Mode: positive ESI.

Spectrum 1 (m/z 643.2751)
1) 228.1606|3%
2) 467.2149|4%
3) 494.2260|3%
4) 505.2243|3%
5) 520.2370|6%
6) 523.2300|4%
7) 533.2170|3%
8) 535.2252|3% = C29H36NaO8+
9) 537.2536|3% = C31H37O8+
10) 565.2344|6% = C30H38NaO9+ loss of C2H6O3
11) 566.2558|4%
12) 583.2532|8%
13) 584.2620|7%
14) 585.2637|5%
15) 593.2510|6% = C28H42NaO12+ loss of C4H2
16) 594.2387|5%
17) 611.2476|6% = C31H40NaO11+ loss of CH4O
18) 625.2559|6% = C32H42NaO11+ loss of H2O
19) 626.2604|3%
20) 641.0414|5%
21) 641.2604|5%
22) 643.2750|100% = precursor
Annotation: Ion formula probably C32H44NaO12+. RT = 224 s

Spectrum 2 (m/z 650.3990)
1) 100.1164|8%
2) 141.0515|12%
3) 191.1446|5% = C13H19O+
4) 196.0941|6%
5) 200.1645|5% = C11H22NO2+
6) 228.1600|9% = C12H22NO3+
7) 234.1409|5%
8) 250.1424|23%
9) 268.1540|12%
10) 280.1440|5%
11) 281.1877|5%
12) 395.2506|9%
13) 399.1085|5%
14) 437.3065|5%
15) 479.2886|7%
16) 523.6878|5%
17) 537.3511|10%
18) 547.0065|6%
19) 605.8682|6%
20) 606.4078|6% = C31H57N3NaO7+ loss of CO2
21) 632.3895|6% = C32H55N3NaO8+ loss of H2O
22) 650.3992|100% = precursor
Annotation: Ion formula probably C32H57N3NaO9+. Another ion of the same compound would help confirm this. RT = 279 s

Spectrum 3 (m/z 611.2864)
1) 100.1134|8% = C6H14N+
2) 156.1324|5%
3) 200.1626|22%
4) 210.1483|12% = C12H20NO2+
5) 211.1501|6%
6) 228.1592|100% = C12H22NO3+
7) 296.1635|5%
8) 375.1532|6%
9) 388.2375|12% = C25H30N3O+
10) 421.2374|9%
11) 465.2296|10% = C29H29N4O2+
12) 467.2676|11%
13) 494.2587|6% = C29H36NO6+
14) 508.2740|6%
15) 524.8500|5%
16) 537.2527|11% = C32H33N4O4+ loss of C3H6O2
17) 538.2572|19% = C34H36NO5+ loss of CH3N3O
18) 539.2549|14% = C33H35N2O5+ loss of C2H4N2O
19) 551.2659|11% = C33H35N4O4+ loss of C2H4O2
20) 567.2980|18% = C34H39N4O4+ loss of CO2
21) 568.2961|6%
22) 611.2874|89% = precursor
Annotation: Ion formula probably C35H39N4O6+. RT = 348 s

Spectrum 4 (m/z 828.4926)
1) 137.1351|9%
2) 156.1051|7%
3) 182.0645|6%
4) 182.1163|32% = C10H16NO2+
5) 183.1192|11%
6) 264.1227|11%
7) 301.1746|8%
8) 336.1961|6%
9) 345.1673|5%
10) 444.1956|6%
11) 485.2796|16%
12) 513.2778|45%
13) 514.2825|22%
14) 515.2869|9%
15) 554.3415|14%
16) 598.3322|27%
17) 599.3299|20%
18) 600.3188|6% = C31H46N5O5S+
19) 725.4282|100% = C40H61N4O6S+
20) 726.4326|52%
21) 727.4284|26%
22) 728.4310|8%
Annotation: Likely formula C44H69N5O8S ([M+H]+, ion C44H70N5O8S+). RT = 384 s

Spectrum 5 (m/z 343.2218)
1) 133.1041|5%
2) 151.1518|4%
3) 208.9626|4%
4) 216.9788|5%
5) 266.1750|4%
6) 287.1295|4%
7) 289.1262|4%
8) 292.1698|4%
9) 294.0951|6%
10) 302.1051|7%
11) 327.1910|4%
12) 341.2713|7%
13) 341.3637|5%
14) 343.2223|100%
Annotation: Ion formula probably C20H32NaO3+. Another ion of the same compound would help confirm this. RT = 497 s

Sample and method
Sample origin: Cyanobacteria
Acquired on: maXis
Preparation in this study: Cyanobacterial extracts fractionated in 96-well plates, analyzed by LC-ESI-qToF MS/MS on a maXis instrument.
Sample: method: LC-ESI-qToF MS/MS, maXis
Dataset: Cyanobacteria
